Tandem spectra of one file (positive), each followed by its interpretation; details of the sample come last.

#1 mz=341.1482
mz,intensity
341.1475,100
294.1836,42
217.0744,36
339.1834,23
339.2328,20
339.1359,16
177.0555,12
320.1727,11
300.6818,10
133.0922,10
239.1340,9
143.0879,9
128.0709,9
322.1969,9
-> Best ion formula, uncertain: C17H22N2NaO4+. This ion alone may not settle the call. It comes off at 3.7 min.

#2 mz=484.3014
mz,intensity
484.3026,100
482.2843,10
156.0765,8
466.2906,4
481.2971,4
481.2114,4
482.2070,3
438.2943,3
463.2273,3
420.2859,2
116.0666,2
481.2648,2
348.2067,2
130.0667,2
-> Mass differences fit H2O to 466.2906, CH2O2 to 438.2943. Small ions: 156.0765 C6H10N3O2+. Formula: undetermined. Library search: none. It comes off at 3.7 min.

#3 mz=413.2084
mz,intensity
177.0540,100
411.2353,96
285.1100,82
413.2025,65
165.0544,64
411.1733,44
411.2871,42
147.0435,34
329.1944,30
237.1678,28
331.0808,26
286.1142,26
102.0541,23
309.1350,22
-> Best ion formula, uncertain: C23H29N2O5+. It comes off at 3.7 min.

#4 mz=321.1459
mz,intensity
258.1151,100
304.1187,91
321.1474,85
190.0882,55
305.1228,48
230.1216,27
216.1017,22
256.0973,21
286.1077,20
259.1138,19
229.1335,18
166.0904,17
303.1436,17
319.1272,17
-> Mass differences fit NH3 to 304.1187, H2O + NH3 to 286.1077. Formula: undetermined. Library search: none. It comes off at 3.7 min.

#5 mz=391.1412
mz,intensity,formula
313.1080,100,C18H17O5+ (C2H6O3 lost)
355.1181,94,C20H19O6+ (2 H2O lost)
271.0969,43,C16H15O4+
373.1363,27,
281.0829,27,
374.1366,25,C20H22O7+•
356.1230,23,
253.0875,21,
211.0769,10,
132.0818,10,
389.2482,9,
315.1142,8,
213.1250,8,
282.0880,8,
-> Ion formula C20H23O8+; adduct and structure open. A better scan would help confirm this. It comes off at 3.7 min.

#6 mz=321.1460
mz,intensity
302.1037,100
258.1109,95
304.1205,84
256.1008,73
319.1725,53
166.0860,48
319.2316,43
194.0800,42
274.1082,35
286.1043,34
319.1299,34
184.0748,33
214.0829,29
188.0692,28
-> Formula: undetermined. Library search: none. It comes off at 3.7 min.

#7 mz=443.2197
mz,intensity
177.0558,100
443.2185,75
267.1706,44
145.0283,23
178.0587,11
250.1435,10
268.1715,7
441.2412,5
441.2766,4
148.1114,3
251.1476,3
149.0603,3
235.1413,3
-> Ion formula C24H31N2O6+; adduct and structure open. It comes off at 3.8 min.

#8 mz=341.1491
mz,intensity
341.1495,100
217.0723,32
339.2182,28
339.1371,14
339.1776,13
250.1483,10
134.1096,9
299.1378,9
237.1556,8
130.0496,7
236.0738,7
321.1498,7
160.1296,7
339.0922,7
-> Mass differences fit C2H2O to 299.1378. Small ions: 130.0496 C5H8NO3+. Formula: undetermined. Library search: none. It comes off at 3.8 min.

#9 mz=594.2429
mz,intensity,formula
478.2610,100,
335.2388,66,C21H35OS+
460.2520,43,
496.2719,37,C26H42NO6S+ (H2O4S lost)
126.0230,31,
594.2346,23,C26H44NO10S2+ (precursor)
514.2874,22,
592.3491,22,
592.3127,21,
86.0928,19,
591.3242,19,
592.2734,18,
479.2701,17,
353.2509,15,C21H37O2S+
-> Best ion formula, uncertain: C26H44NO10S2+. Class: Steroids and steroid derivatives. It comes off at 3.8 min.
Ranked candidates for C26H43NO10S2 [M+H]+: 19% Taurocholenate sulfate, CC(C=CC(=O)NCCS(=O)(=O)O)C1CCC2C3C(O)CC4CC(OS(=O)(=O)O)CCC4(C)C3CC(O)C12C; 17% CC(CCC(=O)NCCS(=O)(=O)O)C1CCC2C3C(O)C=C4CC(OS(=O)(=O)O)CCC4(C)C3CC(O)C12C; 64% other

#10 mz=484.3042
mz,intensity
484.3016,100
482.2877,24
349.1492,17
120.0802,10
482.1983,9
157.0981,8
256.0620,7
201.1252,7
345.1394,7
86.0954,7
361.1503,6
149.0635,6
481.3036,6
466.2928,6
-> Mass differences fit H2O to 466.2928. Small ions: 120.0802 C8H10N+. Formula: undetermined. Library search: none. It comes off at 3.8 min.

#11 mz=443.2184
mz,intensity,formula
177.0543,100,C10H9O3+
443.2217,47,C24H31N2O6+ (precursor)
441.2428,35,
267.1708,33,C14H23N2O3+
145.0280,23,C9H5O2+
441.1148,19,
425.1335,13,
150.0911,13,C9H12NO+
159.0927,13,
441.2861,13,
137.0602,12,C8H9O2+
151.0792,12,
270.0993,12,C15H14N2O3+•
114.0885,11,
-> Best ion formula, uncertain: C24H31N2O6+. It comes off at 3.8 min.

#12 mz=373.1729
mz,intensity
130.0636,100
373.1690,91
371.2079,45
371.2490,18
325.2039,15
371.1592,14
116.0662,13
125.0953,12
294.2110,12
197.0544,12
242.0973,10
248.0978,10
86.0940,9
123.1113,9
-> Formula: undetermined. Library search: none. It comes off at 3.8 min.

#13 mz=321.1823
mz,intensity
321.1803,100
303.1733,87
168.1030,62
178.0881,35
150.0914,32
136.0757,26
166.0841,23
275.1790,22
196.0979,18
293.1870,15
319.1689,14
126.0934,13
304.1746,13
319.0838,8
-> Best ion formula, uncertain: C17H25N2O4+. A better scan would help confirm this. It comes off at 3.8 min.

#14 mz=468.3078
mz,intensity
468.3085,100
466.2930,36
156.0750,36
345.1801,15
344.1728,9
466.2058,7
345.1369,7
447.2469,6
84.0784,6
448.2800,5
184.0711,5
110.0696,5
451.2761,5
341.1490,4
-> Best ion formula, uncertain: C24H42N3O6+. It comes off at 3.9 min.

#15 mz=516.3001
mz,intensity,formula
480.2786,100,C26H42NO5S+ (2 H2O lost)
462.2687,56,C26H40NO4S+ (3 H2O lost)
126.0209,55,C2H8NO3S+
514.2686,30,
337.2596,29,C17H37O6+
86.0948,23,
481.2805,23,
208.0669,21,
463.2739,18,
514.3370,17,
131.0858,14,C10H11+
161.1340,14,
513.2264,13,
215.1350,13,
-> C26H46NO7S+; most likely C26H45NO7S as [M+H]+. No structure assigned. Class: Steroids and steroid derivatives. It comes off at 3.9 min.
Ranked candidates for C26H45NO7S [M+H]+: 10% taurohyocholic acid, CC(CCC(=O)NCCS(=O)(=O)O)C1CCC2C3C(O)C(O)C4CC(O)CCC4(C)C3CCC12C; 7% CC(CCC(=O)NCCS(=O)(=O)O)C1CCC2C3(O)CCC4CC(O)CCC4(C)C3CC(O)C12C; 83% other

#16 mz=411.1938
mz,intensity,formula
177.0549,100,C10H9O3+ feruloyl acylium
411.1929,55,C23H27N2O5+ (precursor)
147.0439,32,C9H7O2+ coumaroyl acylium
235.1441,25,C13H19N2O2+ (*NCCCCNC(=O)C=Cc1ccc(O)cc1)
265.1552,23,C14H21N2O3+
145.0298,21,
178.0595,9,
117.0349,6,
149.0599,5,C9H9O2+
218.1203,4,
291.1320,4,C15H19N2O4+ (*C(=O)NCCCCNC(=O)C=Cc1ccc(O)c(OC)c1)
409.2214,4,
266.1526,4,
261.1259,4,
-> [M+H]+ of C23H26N2O5, probably COc1cc(C=CC(=O)NCCCCNC(=O)C=Cc2ccc(O)cc2)ccc1O. Class: Cinnamic acids and derivatives. It comes off at 3.9 min.
Ranked candidates for C23H26N2O5 [M+H]+: 71% COc1cc(C=CC(=O)NCCCCNC(=O)C=Cc2ccc(O)cc2)ccc1O; 4% Coumaroyl feruloylputrescine, COc1cc(C=CC(=O)N(CCCCN)C(=O)C=Cc2ccc(O)cc2)ccc1O; 25% other

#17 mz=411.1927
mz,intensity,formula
177.0550,100,C10H9O3+
411.1930,70,C23H27N2O5+ (precursor)
147.0434,34,C9H7O2+
235.1446,31,C13H19N2O2+
265.1548,19,C14H21N2O3+
145.0279,17,C9H5O2+
178.0581,7,
117.0337,5,C8H5O+
119.0511,5,
218.1174,4,C13H16NO2+
266.1569,4,
149.0591,4,
-> [M+H]+ of C23H26N2O5; best candidate, uncertain: COc1cc(C=CC(=O)NCCCCNC(=O)C=Cc2ccc(O)cc2)ccc1O. Class: Cinnamic acids and derivatives. It comes off at 3.9 min.
Ranked candidates for C23H26N2O5 [M+H]+: 70% COc1cc(C=CC(=O)NCCCCNC(=O)C=Cc2ccc(O)cc2)ccc1O; 4% Coumaroyl feruloylputrescine, COc1cc(C=CC(=O)N(CCCCN)C(=O)C=Cc2ccc(O)cc2)ccc1O; 26% other

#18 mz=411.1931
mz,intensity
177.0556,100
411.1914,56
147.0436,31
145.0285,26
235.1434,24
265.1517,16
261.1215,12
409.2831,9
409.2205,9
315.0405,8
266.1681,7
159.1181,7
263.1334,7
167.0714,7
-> C23H27N2O5+; most likely C23H26N2O5 as [M+H]+. No structure assigned. It comes off at 3.9 min.

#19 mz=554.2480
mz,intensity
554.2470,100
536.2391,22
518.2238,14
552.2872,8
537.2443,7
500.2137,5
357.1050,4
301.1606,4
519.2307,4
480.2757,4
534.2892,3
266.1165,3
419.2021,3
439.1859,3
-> Mass differences fit 2 H2O to 518.2238, 3 H2O to 500.2137. Formula: undetermined. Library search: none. It comes off at 4.0 min.

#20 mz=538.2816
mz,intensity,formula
538.2827,100,C26H45NNaO7S+ (precursor)
148.0047,76,C2H7NNaO3S+
502.2565,27,
484.2511,18,
536.2449,15,
518.2277,15,
503.2682,15,
520.2730,12,C26H43NNaO6S+ (H2O lost)
126.0205,9,
523.2894,9,
147.1114,8,
150.0035,6,C3H4NO6+
521.2692,6,
133.0862,6,
-> C26H45NNaO7S+; most likely C26H45NO7S as [M+Na]+. No structure assigned. Class: Steroids and steroid derivatives. It comes off at 4.0 min.
Ranked candidates for C26H45NO7S [M+Na]+: 14% taurohyocholic acid, CC(CCC(=O)NCCS(=O)(=O)O)C1CCC2C3C(O)C(O)C4CC(O)CCC4(C)C3CCC12C; 4% CC(CCC(=O)NCCS(=O)(=O)O)C1CCC2C3CC(O)C4CC(O)CCC4(C)C3CC(O)C12C; 82% other

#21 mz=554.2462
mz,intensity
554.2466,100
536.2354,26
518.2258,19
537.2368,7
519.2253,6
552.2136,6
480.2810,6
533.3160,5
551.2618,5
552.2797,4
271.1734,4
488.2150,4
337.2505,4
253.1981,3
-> Mass differences fit H2O to 536.2354. Formula: undetermined. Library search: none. It comes off at 4.0 min.

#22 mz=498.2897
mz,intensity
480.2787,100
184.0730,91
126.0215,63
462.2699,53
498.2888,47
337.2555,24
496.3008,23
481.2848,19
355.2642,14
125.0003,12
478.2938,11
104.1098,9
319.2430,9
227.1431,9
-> Mass differences fit H2O to 480.2787. Formula: undetermined. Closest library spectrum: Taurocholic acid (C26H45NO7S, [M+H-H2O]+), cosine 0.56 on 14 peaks; too weak to name it. It comes off at 4.0 min.

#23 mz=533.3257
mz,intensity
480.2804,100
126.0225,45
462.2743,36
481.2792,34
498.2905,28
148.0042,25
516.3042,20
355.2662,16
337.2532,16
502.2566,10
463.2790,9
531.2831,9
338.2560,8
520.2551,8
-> Best ion formula, uncertain: C26H49N2O7S+. A better scan would help confirm this. It comes off at 4.0 min.

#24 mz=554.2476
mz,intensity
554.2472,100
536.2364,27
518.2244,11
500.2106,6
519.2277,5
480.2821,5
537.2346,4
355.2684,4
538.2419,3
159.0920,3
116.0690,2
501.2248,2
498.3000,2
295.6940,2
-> Mass differences fit H2O to 536.2364, 2 H2O to 518.2244. Ranked ion formulas (unconfirmed): C30H34F2N3O5+ (65% of fragment height). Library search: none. It comes off at 4.0 min.

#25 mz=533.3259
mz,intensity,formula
480.2792,100,C26H42NO5S+ (2 H2O + NH3 lost)
126.0212,34,
462.2668,32,C26H40NO4S+ (H9NO3 lost)
337.2556,31,C21H37OS+
498.2886,27,C26H44NO6S+ (H2O + NH3 lost)
481.2796,25,
516.2995,22,C26H46NO7S+ (NH3 lost)
148.0047,21,
159.1162,14,C12H15+
463.2712,11,
355.2618,10,C24H35O2+
319.2421,9,
145.1021,8,C11H13+
499.2605,8,
-> Tentatively Taurocholic acid, CC(CCC(=O)NCCS(=O)(=O)O)C1CCC2C3C(O)CC4CC(O)CCC4(C)C3CC(O)C12C or a related isomer (C26H45NO7S, [M+NH4]+). Class: Steroids and steroid derivatives. It comes off at 4.0 min.

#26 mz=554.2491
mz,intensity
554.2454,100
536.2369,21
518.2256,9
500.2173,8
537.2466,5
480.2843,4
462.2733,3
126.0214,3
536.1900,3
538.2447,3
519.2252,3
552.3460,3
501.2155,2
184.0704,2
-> Mass differences fit H2O to 536.2369, 2 H2O to 518.2256, 3 H2O to 500.2173. Ranked ion formulas (unconfirmed): C29H36N3O8+ (61% of fragment height). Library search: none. It comes off at 4.1 min.

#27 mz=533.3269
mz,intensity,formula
480.2792,100,C26H42NO5S+ (2 H2O + NH3 lost)
462.2671,33,C26H40NO4S+ (H9NO3 lost)
126.0224,32,C2H8NO3S+
498.2903,26,C26H44NO6S+ (H2O + NH3 lost)
148.0048,25,
355.2610,15,
337.2549,15,C21H37OS+
481.2796,14,
516.2986,14,C26H46NO7S+ (NH3 lost)
159.1166,11,C12H15+
463.2649,11,C25H39N2O4S+ (CH10O3 lost)
499.2909,8,
356.2647,7,
319.2398,7,C16H35N2O2S+
-> Tentatively taurohyocholic acid, CC(CCC(=O)NCCS(=O)(=O)O)C1CCC2C3C(O)C(O)C4CC(O)CCC4(C)C3CCC12C or a related isomer (C26H45NO7S, [M+NH4]+). Class: Steroids and steroid derivatives. It comes off at 4.1 min.
Ranked candidates for C26H45NO7S [M+NH4]+: 14% taurohyocholic acid, CC(CCC(=O)NCCS(=O)(=O)O)C1CCC2C3C(O)C(O)C4CC(O)CCC4(C)C3CCC12C; 86% other

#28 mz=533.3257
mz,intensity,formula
480.2780,100,C26H42NO5S+ (2 H2O + NH3 lost)
126.0233,45,
355.2654,25,C21H39O2S+
462.2613,21,
481.2817,20,
531.2673,19,
498.2880,19,C26H44NO6S+ (H2O + NH3 lost)
516.2970,16,C26H46NO7S+ (NH3 lost)
460.2527,15,
159.1190,14,
533.3185,14,
478.2664,13,
148.0034,10,
531.3328,9,
-> Tentatively Taurocholic acid, CC(CCC(=O)NCCS(=O)(=O)O)C1CCC2C3C(O)CC4CC(O)CCC4(C)C3CC(O)C12C or a related isomer (C26H45NO7S, [M+NH4]+). Class: Steroids and steroid derivatives. It comes off at 4.1 min.

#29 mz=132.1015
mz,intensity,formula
132.1018,100,C6H14NO2+ (precursor)
86.0958,81,C5H12N+ (CH2O2 lost)
113.9624,10,
108.0574,6,
117.0531,6,
-> C6H14NO2+; most likely C6H13NO2 as [M+H]+. No structure assigned. Class: Carboxylic acids and derivatives. A better scan would help confirm this. It comes off at 4.1 min.
Ranked candidates for C6H13NO2 [M+H]+: 40% Leucine, CC(C)CC(N)C(=O)O; 9% Isoleucine, CCC(C)C(N)C(=O)O; 51% other

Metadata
Organism or sample type: Mus musculus
MS platform: maXis
Preparation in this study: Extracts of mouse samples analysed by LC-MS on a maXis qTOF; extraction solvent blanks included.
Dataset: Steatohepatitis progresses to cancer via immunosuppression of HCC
Keywords: HCC, NAFLD, NASH
